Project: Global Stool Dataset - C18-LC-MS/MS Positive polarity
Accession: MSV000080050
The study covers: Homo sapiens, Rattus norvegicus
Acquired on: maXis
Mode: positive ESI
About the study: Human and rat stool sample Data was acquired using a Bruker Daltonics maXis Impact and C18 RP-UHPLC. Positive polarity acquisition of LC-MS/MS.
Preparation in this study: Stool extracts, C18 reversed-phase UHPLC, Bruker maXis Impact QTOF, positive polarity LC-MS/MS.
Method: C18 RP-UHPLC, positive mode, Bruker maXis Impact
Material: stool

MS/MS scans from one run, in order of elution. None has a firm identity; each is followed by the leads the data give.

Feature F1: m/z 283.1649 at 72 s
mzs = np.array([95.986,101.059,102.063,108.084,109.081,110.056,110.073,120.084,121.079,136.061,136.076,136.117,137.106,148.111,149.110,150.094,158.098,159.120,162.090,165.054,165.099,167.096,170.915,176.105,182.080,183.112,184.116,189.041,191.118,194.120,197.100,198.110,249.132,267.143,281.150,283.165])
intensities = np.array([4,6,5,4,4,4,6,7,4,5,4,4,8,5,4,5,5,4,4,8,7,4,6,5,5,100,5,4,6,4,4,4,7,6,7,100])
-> Candidate ion formulas, none certain: C14H23N2O4+ (score 0.26, explains 66%).

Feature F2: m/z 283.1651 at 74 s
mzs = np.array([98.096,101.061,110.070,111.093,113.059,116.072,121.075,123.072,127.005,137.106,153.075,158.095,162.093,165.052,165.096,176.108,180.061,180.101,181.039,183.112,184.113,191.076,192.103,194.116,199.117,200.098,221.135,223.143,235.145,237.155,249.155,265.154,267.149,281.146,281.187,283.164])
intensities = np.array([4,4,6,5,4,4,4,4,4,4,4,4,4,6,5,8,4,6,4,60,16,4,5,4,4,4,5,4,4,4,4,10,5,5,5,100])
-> Ion formula probably C14H23N2O4+. Another ion of the same compound would help confirm this. Confidence 0.60.
Annotated peaks: m/z 98.096 C6H12N+ | m/z 101.061 C5H9O2+ | m/z 111.093 C6H11N2+ | m/z 113.059 C6H9O2+ | m/z 116.072 C5H10NO2+ | m/z 121.075 C7H9N2+ | m/z 137.106 C8H13N2+ | m/z 158.095 C11H12N+ | m/z 176.108 C11H14NO+ | m/z 183.112 C9H15N2O2+ | m/z 192.103 C11H14NO2+ (C3H9NO2 lost) | m/z 194.116 C11H16NO2+ (C3H7NO2 lost) | m/z 223.143 C12H19N2O2+ (C2H4O2 lost) | m/z 235.145 C13H19N2O2+ (CH4O2 lost) | m/z 265.154 C14H21N2O3+ (H2O lost) | m/z 283.164 C14H23N2O4+ (precursor)

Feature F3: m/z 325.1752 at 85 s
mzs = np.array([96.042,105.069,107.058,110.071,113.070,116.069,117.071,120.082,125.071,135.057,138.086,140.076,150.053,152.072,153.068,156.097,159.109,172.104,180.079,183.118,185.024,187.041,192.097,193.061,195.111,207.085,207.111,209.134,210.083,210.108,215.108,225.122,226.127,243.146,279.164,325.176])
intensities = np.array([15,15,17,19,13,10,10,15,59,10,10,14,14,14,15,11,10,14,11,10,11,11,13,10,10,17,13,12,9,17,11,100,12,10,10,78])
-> Ion formula probably C16H25N2O5+. This spectrum alone may not be enough to confirm it. Confidence 0.78.
Annotated peaks: m/z 105.069 C8H9+ | m/z 113.070 C5H9N2O+ | m/z 117.071 C9H9+ | m/z 120.082 C8H10N+ | m/z 125.071 C6H9N2O+ | m/z 152.072 C8H10NO2+ | m/z 180.079 C13H10N+ | m/z 183.118 C14H15+ | m/z 193.061 C9H9N2O3+ | m/z 195.111 C10H15N2O2+ | m/z 207.111 C11H15N2O2+ | m/z 215.108 C14H15O2+ | m/z 225.122 C11H17N2O3+ | m/z 325.176 C16H25N2O5+ (precursor)

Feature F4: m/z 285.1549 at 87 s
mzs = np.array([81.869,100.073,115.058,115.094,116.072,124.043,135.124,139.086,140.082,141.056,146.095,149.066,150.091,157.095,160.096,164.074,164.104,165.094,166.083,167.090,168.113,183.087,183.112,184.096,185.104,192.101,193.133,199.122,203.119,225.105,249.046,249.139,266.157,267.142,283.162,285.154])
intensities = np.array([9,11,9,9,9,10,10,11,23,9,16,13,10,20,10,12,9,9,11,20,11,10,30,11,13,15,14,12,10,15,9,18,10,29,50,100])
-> Losses from the precursor: H2O to 267.142. By mass alone: 116.072 C5H10NO2+.

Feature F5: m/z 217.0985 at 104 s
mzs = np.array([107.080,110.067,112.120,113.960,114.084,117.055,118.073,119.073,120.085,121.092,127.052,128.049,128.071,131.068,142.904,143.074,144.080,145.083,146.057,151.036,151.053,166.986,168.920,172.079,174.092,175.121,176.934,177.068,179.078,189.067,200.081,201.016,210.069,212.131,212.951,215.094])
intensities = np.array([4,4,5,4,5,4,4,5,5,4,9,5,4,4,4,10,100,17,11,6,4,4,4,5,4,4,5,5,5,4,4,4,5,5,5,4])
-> Likely formula C12H12N2O2 ([M+H]+, ion C12H13N2O2+). Confidence 0.72.
Annotated peaks: m/z 128.049 C9H6N+ (C3H7NO2 lost) | m/z 144.080 C10H10N+ (C2H3NO2 lost) | m/z 174.092 C11H12NO+ (HNCO lost) | m/z 189.067 C10H9N2O2+ (C2H4 lost)

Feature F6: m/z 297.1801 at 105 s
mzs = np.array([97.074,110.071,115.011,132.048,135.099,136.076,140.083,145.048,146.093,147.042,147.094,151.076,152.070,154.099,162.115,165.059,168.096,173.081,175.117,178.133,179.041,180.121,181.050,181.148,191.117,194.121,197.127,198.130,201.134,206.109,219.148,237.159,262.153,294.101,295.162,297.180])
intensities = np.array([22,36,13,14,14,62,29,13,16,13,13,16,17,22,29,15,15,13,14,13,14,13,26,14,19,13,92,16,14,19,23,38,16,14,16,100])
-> Ion formula probably C15H25N2O4+. A better scan would help confirm this. Confidence 0.70.
Annotated peaks: m/z 136.076 C8H10NO+ | m/z 145.048 C6H9O4+ | m/z 151.076 C9H11O2+ | m/z 152.070 C8H10NO2+ | m/z 173.081 C8H13O4+ | m/z 180.121 C7H18NO4+ | m/z 181.050 C9H9O4+ | m/z 191.117 C11H15N2O+ | m/z 197.127 C10H17N2O2+ | m/z 219.148 C13H19N2O+ (C2H6O3 lost) | m/z 237.159 C13H21N2O2+ (C2H4O2 lost) | m/z 297.180 C15H25N2O4+ (precursor)

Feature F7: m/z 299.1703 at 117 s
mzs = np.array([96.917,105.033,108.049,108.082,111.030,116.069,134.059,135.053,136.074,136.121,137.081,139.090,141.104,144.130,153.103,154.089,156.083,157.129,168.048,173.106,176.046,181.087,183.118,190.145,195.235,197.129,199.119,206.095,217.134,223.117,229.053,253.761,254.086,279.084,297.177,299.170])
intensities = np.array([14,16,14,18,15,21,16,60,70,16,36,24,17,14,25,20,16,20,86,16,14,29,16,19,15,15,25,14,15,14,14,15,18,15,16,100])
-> By mass alone: 116.069 C5H10NO2+, 108.082 C7H10N+.

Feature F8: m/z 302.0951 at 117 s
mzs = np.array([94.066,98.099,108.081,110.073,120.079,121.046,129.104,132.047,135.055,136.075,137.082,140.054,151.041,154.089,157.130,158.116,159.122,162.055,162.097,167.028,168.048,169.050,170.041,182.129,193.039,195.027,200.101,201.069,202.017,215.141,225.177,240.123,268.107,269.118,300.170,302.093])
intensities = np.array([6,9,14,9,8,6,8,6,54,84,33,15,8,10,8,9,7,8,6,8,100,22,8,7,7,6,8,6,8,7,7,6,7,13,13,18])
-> Ion formula probably C15H16N3O2S+. Confidence 0.58.
Annotated peaks: m/z 94.066 C6H8N+ | m/z 108.081 C7H10N+ | m/z 132.047 C5H10NOS+ | m/z 135.055 C7H7N2O+ | m/z 136.075 C8H10NO+ | m/z 140.054 C7H10NS+ | m/z 162.055 C9H8NO2+ | m/z 167.028 C7H7N2OS+ | m/z 168.048 C8H10NOS+ | m/z 195.027 C13H7S+ | m/z 268.107 C15H14N3O2+ (H2S lost) | m/z 302.093 C15H16N3O2S+ (precursor)
Ranked candidates for C15H15N3O2S [M+H]+: Cc1c[nH]c(CSc2nc3ccc(O)cc3[nH]2)c(C)c1=O 0.39 | COc1ccnc(CSc2nc3c(O)cccc3[nH]2)c1C (in silico) 0.03 | none of these 0.58

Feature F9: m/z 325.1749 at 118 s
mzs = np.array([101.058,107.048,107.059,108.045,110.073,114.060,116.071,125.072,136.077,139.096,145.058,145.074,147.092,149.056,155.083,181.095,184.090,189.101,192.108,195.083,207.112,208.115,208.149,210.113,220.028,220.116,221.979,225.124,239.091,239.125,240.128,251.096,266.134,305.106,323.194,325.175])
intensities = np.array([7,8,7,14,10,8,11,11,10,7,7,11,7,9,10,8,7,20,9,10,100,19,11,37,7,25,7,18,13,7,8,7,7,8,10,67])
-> Ion formula probably C16H25N2O5+. A better scan would help confirm this. Confidence 0.79.
Annotated peaks: m/z 101.058 C5H9O2+ | m/z 107.048 C7H7O+ | m/z 107.059 C6H7N2+ | m/z 108.045 C6H6NO+ | m/z 116.071 C5H10NO2+ | m/z 125.072 C6H9N2O+ | m/z 147.092 C9H11N2+ | m/z 149.056 C4H9N2O4+ | m/z 189.101 C11H13N2O+ | m/z 207.112 C11H15N2O2+ | m/z 210.113 C11H16NO3+ | m/z 220.116 C9H18NO5+ | m/z 225.124 C11H17N2O3+ | m/z 239.091 C12H15O5+ (C4H10N2 lost) | m/z 325.175 C16H25N2O5+ (precursor)

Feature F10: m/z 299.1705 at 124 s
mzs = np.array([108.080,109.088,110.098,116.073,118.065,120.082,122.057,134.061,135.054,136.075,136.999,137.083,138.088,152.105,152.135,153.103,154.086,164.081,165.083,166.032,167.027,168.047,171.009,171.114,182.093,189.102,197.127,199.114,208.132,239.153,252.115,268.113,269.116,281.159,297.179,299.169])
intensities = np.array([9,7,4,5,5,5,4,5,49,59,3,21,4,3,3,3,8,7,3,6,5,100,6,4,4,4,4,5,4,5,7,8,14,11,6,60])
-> Losses from the precursor: H2O to 281.159. By mass alone: 120.082 C8H10N+.

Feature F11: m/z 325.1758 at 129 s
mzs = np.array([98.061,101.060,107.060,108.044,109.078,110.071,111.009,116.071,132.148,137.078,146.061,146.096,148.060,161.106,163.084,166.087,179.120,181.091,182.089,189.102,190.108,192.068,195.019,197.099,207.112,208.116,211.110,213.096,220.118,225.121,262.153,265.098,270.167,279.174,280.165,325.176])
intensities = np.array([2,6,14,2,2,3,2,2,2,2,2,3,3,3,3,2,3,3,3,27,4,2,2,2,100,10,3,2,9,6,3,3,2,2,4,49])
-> Ion formula probably C16H25N2O5+. Confidence 0.84.
Annotated peaks: m/z 101.060 C5H9O2+ | m/z 107.060 C6H7N2+ | m/z 189.102 C11H13N2O+ | m/z 207.112 C11H15N2O2+ | m/z 220.118 C9H18NO5+ | m/z 225.121 C11H17N2O3+ | m/z 325.176 C16H25N2O5+ (precursor)

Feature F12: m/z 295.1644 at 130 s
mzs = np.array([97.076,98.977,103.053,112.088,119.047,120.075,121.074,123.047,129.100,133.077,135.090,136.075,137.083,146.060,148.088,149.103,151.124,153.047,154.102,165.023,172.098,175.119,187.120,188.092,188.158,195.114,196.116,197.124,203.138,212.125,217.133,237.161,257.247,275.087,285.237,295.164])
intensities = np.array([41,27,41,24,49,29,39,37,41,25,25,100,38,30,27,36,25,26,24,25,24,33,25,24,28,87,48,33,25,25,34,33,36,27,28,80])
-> Likely formula C15H22N2O4 ([M+H]+, ion C15H23N2O4+). Class: Carboxylic acids and derivatives. A better scan would help confirm this. Confidence 0.76.
Annotated peaks: m/z 97.076 C5H9N2+ | m/z 103.053 C8H7+ | m/z 133.077 C8H9N2+ | m/z 135.090 C8H11N2+ | m/z 136.075 C8H10NO+ | m/z 146.060 C9H8NO+ | m/z 151.124 C9H15N2+ | m/z 188.092 C8H14NO4+ | m/z 195.114 C10H15N2O2+ | m/z 203.138 C9H19N2O3+ (C6H4O lost) | m/z 217.133 C13H17N2O+ (C2H6O3 lost) | m/z 237.161 C13H21N2O2+ (C2H2O2 lost) | m/z 295.164 C15H23N2O4+ (precursor)
Ranked candidates for C15H22N2O4 [M+H]+: 2-(6-aminohexanoylamino)-3-(4-hydroxyphenyl)propanoic acid, NCCCCCC(=O)NC(Cc1ccc(O)cc1)C(=O)O 0.06 | Ile-Tyr, CCC(C)C(N)C(=O)NC(Cc1ccc(O)cc1)C(=O)O 0.04 | H-Leu-Tyr-OH, CC(C)CC(N)C(=O)NC(Cc1ccc(O)cc1)C(=O)O 0.04 | H-Tyr-Ile-OH, CCC(C)C(NC(=O)C(N)Cc1ccc(O)cc1)C(=O)O 0.04 | H-Tyr-Leu-OH, CC(C)CC(NC(=O)C(N)Cc1ccc(O)cc1)C(=O)O 0.03 | none of these 0.79

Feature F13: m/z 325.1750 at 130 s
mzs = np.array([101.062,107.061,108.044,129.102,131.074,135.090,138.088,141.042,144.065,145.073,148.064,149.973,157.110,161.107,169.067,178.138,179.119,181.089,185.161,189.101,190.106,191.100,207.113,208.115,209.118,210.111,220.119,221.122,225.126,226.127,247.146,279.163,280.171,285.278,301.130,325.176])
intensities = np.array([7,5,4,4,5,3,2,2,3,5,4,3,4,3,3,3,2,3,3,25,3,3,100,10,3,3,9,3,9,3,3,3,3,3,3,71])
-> Ion formula probably C16H25N2O5+. A better scan would help confirm this. Confidence 0.83.
Annotated peaks: m/z 107.061 C6H7N2+ | m/z 129.102 C6H13N2O+ | m/z 189.101 C11H13N2O+ | m/z 207.113 C11H15N2O2+ | m/z 220.119 C9H18NO5+ | m/z 325.176 C16H25N2O5+ (precursor)

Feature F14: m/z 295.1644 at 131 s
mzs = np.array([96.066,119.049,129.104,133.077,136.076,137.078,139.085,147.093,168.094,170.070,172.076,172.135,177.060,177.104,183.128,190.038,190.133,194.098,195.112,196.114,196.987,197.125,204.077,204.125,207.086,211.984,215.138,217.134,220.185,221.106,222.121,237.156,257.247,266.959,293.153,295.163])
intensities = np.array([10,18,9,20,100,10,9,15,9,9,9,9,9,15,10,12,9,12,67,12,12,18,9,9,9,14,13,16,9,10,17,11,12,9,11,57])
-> Ion formula probably C15H23N2O4+. Confidence 0.55.
Annotated peaks: m/z 119.049 C8H7O+ | m/z 136.076 C8H10NO+ | m/z 139.085 C7H11N2O+ | m/z 147.093 C9H11N2+ | m/z 195.112 C10H15N2O2+ | m/z 215.138 C10H19N2O3+ (C5H4O lost) | m/z 217.134 C13H17N2O+ (C2H6O3 lost) | m/z 295.163 C15H23N2O4+ (precursor)

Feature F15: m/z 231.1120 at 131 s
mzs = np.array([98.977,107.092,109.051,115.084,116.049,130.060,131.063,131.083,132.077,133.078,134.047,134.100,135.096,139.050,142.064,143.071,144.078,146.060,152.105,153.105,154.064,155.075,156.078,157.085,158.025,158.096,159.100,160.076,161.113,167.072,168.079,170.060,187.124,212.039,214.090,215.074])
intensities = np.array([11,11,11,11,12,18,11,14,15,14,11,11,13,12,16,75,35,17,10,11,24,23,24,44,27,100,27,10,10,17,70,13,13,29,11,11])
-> Ion formula C13H15N2O2+; adduct and structure open. Much of the strong signal is not assigned to this ion.

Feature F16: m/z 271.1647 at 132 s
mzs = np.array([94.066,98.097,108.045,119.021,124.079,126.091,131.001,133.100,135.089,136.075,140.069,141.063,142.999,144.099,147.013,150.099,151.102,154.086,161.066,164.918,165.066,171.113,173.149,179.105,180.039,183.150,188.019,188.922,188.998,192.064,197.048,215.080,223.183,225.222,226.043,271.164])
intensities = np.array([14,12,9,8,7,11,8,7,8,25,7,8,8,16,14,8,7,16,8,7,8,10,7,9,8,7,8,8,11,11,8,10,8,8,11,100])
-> Ion formula probably C13H23N2O4+. A better scan would help confirm this.
